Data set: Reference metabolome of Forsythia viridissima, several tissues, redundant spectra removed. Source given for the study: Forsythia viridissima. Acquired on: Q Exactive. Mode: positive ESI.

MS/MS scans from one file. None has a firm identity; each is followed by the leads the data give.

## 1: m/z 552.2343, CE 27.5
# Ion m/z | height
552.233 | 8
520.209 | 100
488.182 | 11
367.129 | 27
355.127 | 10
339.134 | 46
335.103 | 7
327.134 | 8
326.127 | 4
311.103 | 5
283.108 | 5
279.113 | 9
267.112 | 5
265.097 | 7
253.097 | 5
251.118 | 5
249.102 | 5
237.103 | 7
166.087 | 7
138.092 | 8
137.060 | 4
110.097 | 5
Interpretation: Likely formula C29H33N3O8 ([M+H]+, ion C29H34N3O8+). (p = 0.75).
Fragment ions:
m/z 110.097 C7H12N+
m/z 137.060 C8H9O2+
m/z 138.092 C8H12NO+
m/z 166.087 C9H12NO2+
m/z 237.103 C15H13N2O+
m/z 249.102 C16H13N2O+
m/z 251.118 C16H15N2O+
m/z 253.097 C15H13N2O2+
m/z 265.097 C16H13N2O2+
m/z 267.112 C16H15N2O2+
m/z 279.113 C17H15N2O2+
m/z 283.108 C16H15N2O3+
m/z 311.103 C17H15N2O4+
m/z 327.134 C18H19N2O4+
m/z 335.103 C19H15N2O4+
m/z 339.134 C19H19N2O4+
m/z 355.127 C16H21NO8+•
m/z 367.129 C20H19N2O5+
m/z 488.182 C27H26N3O6+ (C2H8O2 lost)
m/z 520.209 C28H30N3O7+ (CH4O lost)
m/z 552.233 precursor

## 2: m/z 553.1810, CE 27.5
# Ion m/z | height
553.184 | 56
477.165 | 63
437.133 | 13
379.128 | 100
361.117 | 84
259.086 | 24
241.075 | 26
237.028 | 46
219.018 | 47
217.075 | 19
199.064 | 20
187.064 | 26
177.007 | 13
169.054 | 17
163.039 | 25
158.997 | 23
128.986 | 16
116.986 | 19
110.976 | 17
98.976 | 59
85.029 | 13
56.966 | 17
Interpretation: By mass alone: 85.029 C4H5O2+.

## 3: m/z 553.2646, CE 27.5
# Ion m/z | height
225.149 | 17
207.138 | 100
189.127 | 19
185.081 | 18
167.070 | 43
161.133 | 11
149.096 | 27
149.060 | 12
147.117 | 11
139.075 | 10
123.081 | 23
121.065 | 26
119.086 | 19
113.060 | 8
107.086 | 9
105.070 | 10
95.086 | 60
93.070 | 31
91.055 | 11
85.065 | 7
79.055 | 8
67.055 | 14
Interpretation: Likely formula C28H40O11 ([M+H]+, ion C28H41O11+). (p = 0.80).
Fragment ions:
m/z 67.055 C5H7+
m/z 79.055 C6H7+
m/z 85.065 C5H9O+
m/z 91.055 C7H7+
m/z 93.070 C7H9+
m/z 95.086 C7H11+
m/z 105.070 C8H9+
m/z 107.086 C8H11+
m/z 113.060 C6H9O2+
m/z 119.086 C9H11+
m/z 121.065 C8H9O+
m/z 123.081 C8H11O+
m/z 139.075 C8H11O2+
m/z 147.117 C11H15+
m/z 149.060 C9H9O2+
m/z 149.096 C10H13O+
m/z 161.133 C12H17+
m/z 167.070 C9H11O3+
m/z 185.081 C9H13O4+
m/z 189.127 C13H17O+
m/z 207.138 C13H19O2+
m/z 225.149 C13H21O3+

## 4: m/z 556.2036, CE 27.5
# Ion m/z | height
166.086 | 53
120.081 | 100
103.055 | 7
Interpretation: Tentative composition C25H34NO13+. (p = 0.78).
Fragment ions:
m/z 103.055 C8H7+
m/z 120.081 C8H10N+
m/z 166.086 C9H12NO2+

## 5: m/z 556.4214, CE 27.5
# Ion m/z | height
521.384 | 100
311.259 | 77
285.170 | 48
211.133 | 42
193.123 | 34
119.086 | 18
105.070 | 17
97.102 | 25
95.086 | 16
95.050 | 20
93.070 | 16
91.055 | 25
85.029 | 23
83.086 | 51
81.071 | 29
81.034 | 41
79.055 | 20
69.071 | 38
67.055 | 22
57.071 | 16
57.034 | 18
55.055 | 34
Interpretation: Tentative composition C31H58NO7+.
Fragment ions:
m/z 55.055 C4H7+
m/z 57.034 C3H5O+
m/z 57.071 C4H9+
m/z 67.055 C5H7+
m/z 69.071 C5H9+
m/z 79.055 C6H7+
m/z 81.034 C5H5O+
m/z 81.071 C6H9+
m/z 83.086 C6H11+
m/z 85.029 C4H5O2+
m/z 91.055 C7H7+
m/z 93.070 C7H9+
m/z 95.050 C6H7O+
m/z 95.086 C7H11+
m/z 97.102 C7H13+
m/z 105.070 C8H9+
m/z 119.086 C9H11+
m/z 193.123 C12H17O2+
m/z 211.133 C12H19O3+
m/z 285.170 C15H25O5+
m/z 311.259 C19H35O3+
m/z 521.384 C31H53O6+ (H2O + NH3 lost)

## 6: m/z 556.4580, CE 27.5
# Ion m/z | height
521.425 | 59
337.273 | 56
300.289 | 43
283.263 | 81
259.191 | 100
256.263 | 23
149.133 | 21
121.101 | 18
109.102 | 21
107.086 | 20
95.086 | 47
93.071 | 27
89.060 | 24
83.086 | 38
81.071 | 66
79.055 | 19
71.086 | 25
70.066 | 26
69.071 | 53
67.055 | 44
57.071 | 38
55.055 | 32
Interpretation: Tentative composition C32H62NO6+. (p = 0.83).
Fragment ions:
m/z 55.055 C4H7+
m/z 57.071 C4H9+
m/z 67.055 C5H7+
m/z 69.071 C5H9+
m/z 71.086 C5H11+
m/z 79.055 C6H7+
m/z 81.071 C6H9+
m/z 83.086 C6H11+
m/z 93.071 C7H9+
m/z 95.086 C7H11+
m/z 107.086 C8H11+
m/z 109.102 C8H13+
m/z 121.101 C9H13+
m/z 149.133 C11H17+
m/z 256.263 C16H34NO+
m/z 259.191 C14H27O4+
m/z 283.263 C18H35O2+
m/z 300.289 C18H38NO2+

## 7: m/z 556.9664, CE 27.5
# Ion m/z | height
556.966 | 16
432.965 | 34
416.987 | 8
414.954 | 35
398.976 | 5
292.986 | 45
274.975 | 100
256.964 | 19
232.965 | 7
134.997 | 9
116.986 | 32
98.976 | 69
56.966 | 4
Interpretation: Reads as inorganic or metal-containing ion. (p = 0.80)

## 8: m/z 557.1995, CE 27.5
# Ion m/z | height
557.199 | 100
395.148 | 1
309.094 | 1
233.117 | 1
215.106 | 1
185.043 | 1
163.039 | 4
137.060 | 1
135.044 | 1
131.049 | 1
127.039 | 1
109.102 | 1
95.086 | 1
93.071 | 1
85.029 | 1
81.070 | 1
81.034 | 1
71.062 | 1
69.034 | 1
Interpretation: [M+Na]+ of C27H34O11; probably Phillyrin, COc1ccc(C2OCC3C(c4ccc(OC5OC(CO)C(O)C(O)C5O)c(OC)c4)OCC23)cc1OC or a near isomer. Likely class: Lignan glycosides. (p = 0.85).
Fragment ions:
m/z 69.034 C4H5O+
m/z 81.034 C5H5O+
m/z 81.070 C6H9+
m/z 85.029 C4H5O2+
m/z 93.071 C7H9+
m/z 95.086 C7H11+
m/z 109.102 C8H13+
m/z 127.039 C6H7O3+
m/z 131.049 C9H7O+
m/z 135.044 C8H7O2+
m/z 137.060 C8H9O2+
m/z 163.039 C9H7O3+
m/z 185.043 C6H10NaO5+
m/z 215.106 C14H15O2+
m/z 309.094 C13H18NaO7+
m/z 395.148 C21H24NaO6+
m/z 557.199 precursor
Chance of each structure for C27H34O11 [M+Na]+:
Phillyrin, COc1ccc(C2OCC3C(c4ccc(OC5OC(CO)C(O)C(O)C5O)c(OC)c4)OCC23)cc1OC 41%
something else 59%

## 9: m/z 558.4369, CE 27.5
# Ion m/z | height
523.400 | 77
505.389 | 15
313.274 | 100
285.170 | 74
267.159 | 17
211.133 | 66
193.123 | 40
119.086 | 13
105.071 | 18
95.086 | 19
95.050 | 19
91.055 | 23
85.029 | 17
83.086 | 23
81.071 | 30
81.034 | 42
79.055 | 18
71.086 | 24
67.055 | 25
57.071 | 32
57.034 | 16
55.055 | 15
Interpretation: Tentative composition C31H60NO7+.
Fragment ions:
m/z 55.055 C4H7+
m/z 57.034 C3H5O+
m/z 57.071 C4H9+
m/z 67.055 C5H7+
m/z 71.086 C5H11+
m/z 79.055 C6H7+
m/z 81.034 C5H5O+
m/z 81.071 C6H9+
m/z 83.086 C6H11+
m/z 85.029 C4H5O2+
m/z 91.055 C7H7+
m/z 95.050 C6H7O+
m/z 95.086 C7H11+
m/z 105.071 C8H9+
m/z 119.086 C9H11+
m/z 193.123 C12H17O2+
m/z 211.133 C12H19O3+
m/z 267.159 C15H23O4+
m/z 285.170 C15H25O5+
m/z 313.274 C19H37O3+
m/z 505.389 C31H53O5+ (2 H2O + NH3 lost)
m/z 523.400 C31H55O6+ (H2O + NH3 lost)

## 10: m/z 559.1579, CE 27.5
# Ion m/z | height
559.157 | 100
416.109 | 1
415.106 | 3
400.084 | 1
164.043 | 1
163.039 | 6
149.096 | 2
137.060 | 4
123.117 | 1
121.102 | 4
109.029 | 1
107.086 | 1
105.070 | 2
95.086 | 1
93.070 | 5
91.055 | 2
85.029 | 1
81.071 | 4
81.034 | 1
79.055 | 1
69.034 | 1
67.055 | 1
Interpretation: By mass alone: 149.096 C10H13O+, 137.060 C8H9O2+, 123.117 C9H15+, 121.102 C9H13+, 109.029 C6H5O2+, 105.070 C8H9+, 95.086 C7H11+, 93.070 C7H9+, 91.055 C7H7+, 81.071 C6H9+, 81.034 C5H5O+, 79.055 C6H7+, 69.034 C4H5O+, 67.055 C5H7+. Possible markers: 91.055 (benzyl or tropylium).

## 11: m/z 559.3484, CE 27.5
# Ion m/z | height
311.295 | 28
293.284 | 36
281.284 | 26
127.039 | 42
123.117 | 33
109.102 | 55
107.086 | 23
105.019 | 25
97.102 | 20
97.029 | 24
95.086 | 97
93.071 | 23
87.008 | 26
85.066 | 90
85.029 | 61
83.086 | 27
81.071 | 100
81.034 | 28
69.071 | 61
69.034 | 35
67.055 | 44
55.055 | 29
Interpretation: By mass alone: 127.039 C6H7O3+, 123.117 C9H15+, 109.102 C8H13+, 107.086 C8H11+, 105.019 C3H5O4+, 97.102 C7H13+, 97.029 C5H5O2+, 95.086 C7H11+, 93.071 C7H9+, 87.008 C3H3O3+, 85.066 C5H9O+, 85.029 C4H5O2+.

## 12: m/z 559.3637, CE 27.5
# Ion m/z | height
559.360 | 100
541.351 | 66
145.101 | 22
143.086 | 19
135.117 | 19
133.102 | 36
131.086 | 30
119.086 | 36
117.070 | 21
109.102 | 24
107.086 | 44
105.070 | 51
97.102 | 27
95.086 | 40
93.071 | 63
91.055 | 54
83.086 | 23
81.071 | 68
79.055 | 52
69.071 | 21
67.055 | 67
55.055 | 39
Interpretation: By mass alone: 145.101 C11H13+, 143.086 C11H11+, 135.117 C10H15+, 133.102 C10H13+, 131.086 C10H11+, 119.086 C9H11+, 117.070 C9H9+, 109.102 C8H13+, 107.086 C8H11+, 105.070 C8H9+, 97.102 C7H13+, 95.086 C7H11+, 93.071 C7H9+, 91.055 C7H7+, 83.086 C6H11+. Possible markers: 91.055 (benzyl or tropylium).

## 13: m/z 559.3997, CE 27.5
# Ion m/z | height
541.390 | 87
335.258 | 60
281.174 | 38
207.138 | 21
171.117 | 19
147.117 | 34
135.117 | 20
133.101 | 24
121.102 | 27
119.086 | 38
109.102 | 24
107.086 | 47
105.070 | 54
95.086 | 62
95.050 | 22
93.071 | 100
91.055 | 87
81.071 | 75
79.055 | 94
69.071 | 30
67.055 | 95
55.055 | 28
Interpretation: Tentative composition C34H55O6+. (p = 0.81).
Fragment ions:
m/z 55.055 C4H7+
m/z 67.055 C5H7+
m/z 69.071 C5H9+
m/z 79.055 C6H7+
m/z 81.071 C6H9+
m/z 91.055 C7H7+
m/z 93.071 C7H9+
m/z 95.050 C6H7O+
m/z 95.086 C7H11+
m/z 105.070 C8H9+
m/z 107.086 C8H11+
m/z 109.102 C8H13+
m/z 119.086 C9H11+
m/z 121.102 C9H13+
m/z 133.101 C10H13+
m/z 135.117 C10H15+
m/z 147.117 C11H15+
m/z 171.117 C13H15+
m/z 207.138 C13H19O2+
m/z 281.174 C16H25O4+
m/z 335.258 C21H35O3+
m/z 541.390 C34H53O5+ (H2O lost)

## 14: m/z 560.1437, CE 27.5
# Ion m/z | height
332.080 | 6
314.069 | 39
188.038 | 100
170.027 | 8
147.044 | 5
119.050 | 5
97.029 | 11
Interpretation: By mass alone: 97.029 C5H5O2+. Tentative formulas, best first: C23H30NO13S+ 0.11.

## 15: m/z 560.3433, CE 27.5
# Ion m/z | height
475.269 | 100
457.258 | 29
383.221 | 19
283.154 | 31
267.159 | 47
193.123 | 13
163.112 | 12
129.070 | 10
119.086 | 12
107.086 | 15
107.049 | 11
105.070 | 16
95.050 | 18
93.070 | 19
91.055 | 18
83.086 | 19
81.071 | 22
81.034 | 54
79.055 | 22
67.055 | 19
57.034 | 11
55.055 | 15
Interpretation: Likely formula C28H46O10 ([M+NH4]+, ion C28H50NO10+). (p = 0.87).
Fragment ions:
m/z 55.055 C4H7+
m/z 57.034 C3H5O+
m/z 67.055 C5H7+
m/z 79.055 C6H7+
m/z 81.034 C5H5O+
m/z 81.071 C6H9+
m/z 83.086 C6H11+
m/z 91.055 C7H7+
m/z 93.070 C7H9+
m/z 95.050 C6H7O+
m/z 105.070 C8H9+
m/z 107.049 C7H7O+
m/z 107.086 C8H11+
m/z 119.086 C9H11+
m/z 129.070 C10H9+
m/z 163.112 C11H15O+
m/z 193.123 C12H17O2+
m/z 267.159 C15H23O4+
m/z 283.154 C15H23O5+
m/z 475.269 C27H39O7+ (CH11NO3 lost)

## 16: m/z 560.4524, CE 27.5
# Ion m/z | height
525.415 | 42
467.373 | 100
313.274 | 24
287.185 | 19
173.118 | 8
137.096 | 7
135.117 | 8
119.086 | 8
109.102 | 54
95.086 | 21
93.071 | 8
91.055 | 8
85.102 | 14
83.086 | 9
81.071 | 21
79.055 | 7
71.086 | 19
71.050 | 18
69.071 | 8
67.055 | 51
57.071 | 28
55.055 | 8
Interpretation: Tentative composition C31H62NO7+.
Fragment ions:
m/z 55.055 C4H7+
m/z 57.071 C4H9+
m/z 67.055 C5H7+
m/z 69.071 C5H9+
m/z 71.050 C4H7O+
m/z 71.086 C5H11+
m/z 79.055 C6H7+
m/z 81.071 C6H9+
m/z 83.086 C6H11+
m/z 85.102 C6H13+
m/z 91.055 C7H7+
m/z 93.071 C7H9+
m/z 95.086 C7H11+
m/z 109.102 C8H13+
m/z 119.086 C9H11+
m/z 135.117 C10H15+
m/z 137.096 C9H13O+
m/z 173.118 C9H17O3+
m/z 287.185 C15H27O5+
m/z 313.274 C19H37O3+
m/z 467.373 C28H51O5+ (C3H11NO2 lost)
m/z 525.415 C31H57O6+ (H2O + NH3 lost)

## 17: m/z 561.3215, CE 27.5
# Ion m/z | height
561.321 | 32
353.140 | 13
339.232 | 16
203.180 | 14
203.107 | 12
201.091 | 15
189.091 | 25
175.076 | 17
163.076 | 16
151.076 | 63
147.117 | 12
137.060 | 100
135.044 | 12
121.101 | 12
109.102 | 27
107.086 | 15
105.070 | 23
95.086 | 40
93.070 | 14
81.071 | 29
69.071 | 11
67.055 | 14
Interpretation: Tentative formulas, best first: C35H45O6+ 0.69. Assuming C35H45O6+: assigned ions: 353.140 C21H21O5+, 339.232 C23H31O2+, 203.180 C15H23+, 203.107 C13H15O2+, 201.091 C13H13O2+, 189.091 C12H13O2+, 175.076 C11H11O2+, 163.076 C10H11O2+, 151.076 C9H11O2+, 147.117 C11H15+, 137.060 C8H9O2+, 135.044 C8H7O2+, 121.101 C9H13+, 109.102 C8H13+, 107.086 C8H11+, 105.070 C8H9+, 95.086 C7H11+, 93.070 C7H9+, 81.071 C6H9+, 69.071 C5H9+, 67.055 C5H7+.

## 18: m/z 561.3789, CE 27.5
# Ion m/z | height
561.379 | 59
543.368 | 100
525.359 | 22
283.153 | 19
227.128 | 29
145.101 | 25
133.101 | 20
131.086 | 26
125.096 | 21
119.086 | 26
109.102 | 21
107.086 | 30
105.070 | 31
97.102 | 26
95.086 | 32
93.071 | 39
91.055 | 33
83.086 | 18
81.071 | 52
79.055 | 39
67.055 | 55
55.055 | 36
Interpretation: Likely formula C33H52O7 ([M+H]+, ion C33H53O7+). (p = 0.73).
Fragment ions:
m/z 55.055 C4H7+
m/z 67.055 C5H7+
m/z 79.055 C6H7+
m/z 81.071 C6H9+
m/z 83.086 C6H11+
m/z 91.055 C7H7+
m/z 93.071 C7H9+
m/z 95.086 C7H11+
m/z 97.102 C7H13+
m/z 105.070 C8H9+
m/z 107.086 C8H11+
m/z 109.102 C8H13+
m/z 119.086 C9H11+
m/z 125.096 C8H13O+
m/z 131.086 C10H11+
m/z 133.101 C10H13+
m/z 145.101 C11H13+
m/z 227.128 C12H19O4+
m/z 525.359 C33H49O5+ (2 H2O lost)
m/z 543.368 C33H51O6+ (H2O lost)
m/z 561.379 precursor

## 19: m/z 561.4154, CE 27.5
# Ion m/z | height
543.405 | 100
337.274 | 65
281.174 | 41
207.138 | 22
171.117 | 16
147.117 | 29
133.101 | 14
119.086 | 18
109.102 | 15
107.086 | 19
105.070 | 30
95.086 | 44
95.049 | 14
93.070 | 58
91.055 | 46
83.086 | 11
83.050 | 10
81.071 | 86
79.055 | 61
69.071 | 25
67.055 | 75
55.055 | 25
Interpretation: Tentative composition C34H57O6+.
Fragment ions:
m/z 55.055 C4H7+
m/z 67.055 C5H7+
m/z 69.071 C5H9+
m/z 79.055 C6H7+
m/z 81.071 C6H9+
m/z 83.050 C5H7O+
m/z 83.086 C6H11+
m/z 91.055 C7H7+
m/z 93.070 C7H9+
m/z 95.049 C6H7O+
m/z 95.086 C7H11+
m/z 105.070 C8H9+
m/z 107.086 C8H11+
m/z 109.102 C8H13+
m/z 119.086 C9H11+
m/z 133.101 C10H13+
m/z 147.117 C11H15+
m/z 171.117 C13H15+
m/z 207.138 C13H19O2+
m/z 281.174 C16H25O4+
m/z 337.274 C21H37O3+
m/z 543.405 C34H55O5+ (H2O lost)

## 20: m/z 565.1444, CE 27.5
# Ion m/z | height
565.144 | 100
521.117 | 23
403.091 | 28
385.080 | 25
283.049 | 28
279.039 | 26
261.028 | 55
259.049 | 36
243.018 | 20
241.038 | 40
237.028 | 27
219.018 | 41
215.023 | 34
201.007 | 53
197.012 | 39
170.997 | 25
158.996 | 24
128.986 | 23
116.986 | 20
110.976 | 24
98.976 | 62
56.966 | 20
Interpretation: Precursor loses C6H10O5 to 403.091, C12H20O10 to 241.038.

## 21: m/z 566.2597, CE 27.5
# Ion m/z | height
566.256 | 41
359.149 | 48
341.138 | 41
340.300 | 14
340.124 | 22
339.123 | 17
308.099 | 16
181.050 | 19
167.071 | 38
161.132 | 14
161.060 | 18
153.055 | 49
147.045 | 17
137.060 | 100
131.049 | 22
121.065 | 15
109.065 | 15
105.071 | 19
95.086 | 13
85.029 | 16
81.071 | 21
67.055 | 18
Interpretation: Tentative composition C28H40NO11+. (p = 0.83).
Fragment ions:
m/z 67.055 C5H7+
m/z 81.071 C6H9+
m/z 85.029 C4H5O2+
m/z 95.086 C7H11+
m/z 105.071 C8H9+
m/z 109.065 C7H9O+
m/z 121.065 C8H9O+
m/z 131.049 C9H7O+
m/z 137.060 C8H9O2+
m/z 147.045 C9H7O2+
m/z 153.055 C8H9O3+
m/z 161.060 C10H9O2+
m/z 167.071 C9H11O3+
m/z 181.050 C9H9O4+
m/z 308.099 C11H18NO9+
m/z 340.124 C12H22NO10+
m/z 341.138 C20H21O5+
m/z 359.149 C20H23O6+
m/z 566.256 precursor

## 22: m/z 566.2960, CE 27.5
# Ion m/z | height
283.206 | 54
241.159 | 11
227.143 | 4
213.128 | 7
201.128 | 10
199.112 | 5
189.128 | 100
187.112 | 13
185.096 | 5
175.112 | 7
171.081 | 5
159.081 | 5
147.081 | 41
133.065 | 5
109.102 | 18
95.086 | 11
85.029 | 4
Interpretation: Likely formula C29H40O10 ([M+NH4]+, ion C29H44NO10+). (p = 0.87).
Fragment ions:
m/z 85.029 C4H5O2+
m/z 95.086 C7H11+
m/z 109.102 C8H13+
m/z 133.065 C9H9O+
m/z 147.081 C10H11O+
m/z 159.081 C11H11O+
m/z 171.081 C12H11O+
m/z 175.112 C12H15O+
m/z 185.096 C13H13O+
m/z 187.112 C13H15O+
m/z 189.128 C13H17O+
m/z 199.112 C14H15O+
m/z 201.128 C14H17O+
m/z 213.128 C15H17O+
m/z 227.143 C16H19O+
m/z 241.159 C17H21O+
m/z 283.206 C20H27O+
